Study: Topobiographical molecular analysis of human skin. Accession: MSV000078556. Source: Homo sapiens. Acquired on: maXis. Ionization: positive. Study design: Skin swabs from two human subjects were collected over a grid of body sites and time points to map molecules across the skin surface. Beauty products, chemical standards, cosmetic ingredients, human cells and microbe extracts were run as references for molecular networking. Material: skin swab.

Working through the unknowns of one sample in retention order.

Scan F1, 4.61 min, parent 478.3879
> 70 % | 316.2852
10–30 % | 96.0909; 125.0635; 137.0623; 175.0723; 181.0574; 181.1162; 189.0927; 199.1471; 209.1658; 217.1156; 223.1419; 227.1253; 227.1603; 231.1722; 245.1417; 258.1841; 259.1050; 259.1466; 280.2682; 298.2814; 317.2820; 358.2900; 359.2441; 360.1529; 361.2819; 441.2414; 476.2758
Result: Peaks explained: 358.2900 C20H40NO4+, 317.2820 C22H37O+, 316.2852 C18H38NO3+, 231.1722 C16H23O+. Best ion formula, uncertain: C29H52NO4+.

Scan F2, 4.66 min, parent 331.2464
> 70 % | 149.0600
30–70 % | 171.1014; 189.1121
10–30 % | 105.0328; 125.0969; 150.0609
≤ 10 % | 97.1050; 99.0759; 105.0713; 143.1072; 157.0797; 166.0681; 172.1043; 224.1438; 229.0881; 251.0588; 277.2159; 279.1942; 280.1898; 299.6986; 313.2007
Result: [M+H]+ of C18H34O5; best candidate, uncertain: 9-(9-hydroxynonoxy)-9-oxononanoic acid, O=C(O)CCCCCCCC(=O)OCCCCCCCCCO.
Candidates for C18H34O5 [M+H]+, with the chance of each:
9-(9-hydroxynonoxy)-9-oxononanoic acid, O=C(O)CCCCCCCC(=O)OCCCCCCCCCO 59%
not listed 41%

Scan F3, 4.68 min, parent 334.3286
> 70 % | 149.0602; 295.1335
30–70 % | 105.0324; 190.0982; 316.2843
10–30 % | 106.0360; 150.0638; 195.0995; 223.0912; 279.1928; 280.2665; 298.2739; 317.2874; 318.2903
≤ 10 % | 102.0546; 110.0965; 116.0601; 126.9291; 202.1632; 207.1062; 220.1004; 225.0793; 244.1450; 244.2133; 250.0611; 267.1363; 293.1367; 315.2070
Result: Best ion formula, uncertain: C19H44NO3+. This ion alone may not settle the call. Much of the strong signal is not assigned to this ion.

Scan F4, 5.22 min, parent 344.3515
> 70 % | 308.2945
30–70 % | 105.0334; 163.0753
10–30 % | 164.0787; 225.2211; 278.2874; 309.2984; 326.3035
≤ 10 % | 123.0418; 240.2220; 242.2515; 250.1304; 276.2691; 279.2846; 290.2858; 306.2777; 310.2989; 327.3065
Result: Best ion formula, uncertain: C21H46NO2+. A better scan would help confirm this. Much of the strong signal is not assigned to this ion.

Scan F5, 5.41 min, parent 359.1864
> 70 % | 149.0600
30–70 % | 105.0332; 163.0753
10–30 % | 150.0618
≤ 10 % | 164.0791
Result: Best ion formula, uncertain: C21H27O5+. A better scan would help confirm this.

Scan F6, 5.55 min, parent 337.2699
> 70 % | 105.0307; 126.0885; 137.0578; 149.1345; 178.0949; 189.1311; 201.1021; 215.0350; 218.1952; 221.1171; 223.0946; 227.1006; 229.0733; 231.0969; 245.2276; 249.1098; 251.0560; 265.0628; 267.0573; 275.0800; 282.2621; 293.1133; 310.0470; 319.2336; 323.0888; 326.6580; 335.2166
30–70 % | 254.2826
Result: Best ion formula, uncertain: C19H38NaO3+. This ion alone may not settle the call.

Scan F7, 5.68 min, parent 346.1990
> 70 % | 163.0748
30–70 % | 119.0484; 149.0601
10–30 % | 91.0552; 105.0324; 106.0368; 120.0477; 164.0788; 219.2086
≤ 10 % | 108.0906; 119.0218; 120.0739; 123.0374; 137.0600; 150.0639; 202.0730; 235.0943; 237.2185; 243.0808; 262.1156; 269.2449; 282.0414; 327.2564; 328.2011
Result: Best ion formula, uncertain: C20H28NO4+. A better scan would help confirm this.

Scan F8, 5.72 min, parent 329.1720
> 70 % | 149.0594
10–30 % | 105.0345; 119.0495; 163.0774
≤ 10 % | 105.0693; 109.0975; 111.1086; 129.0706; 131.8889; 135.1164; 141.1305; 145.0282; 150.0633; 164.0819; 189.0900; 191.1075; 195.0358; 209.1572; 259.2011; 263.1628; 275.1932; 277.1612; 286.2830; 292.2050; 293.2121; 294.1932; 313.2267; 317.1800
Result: Best ion formula, uncertain: C20H25O4+.
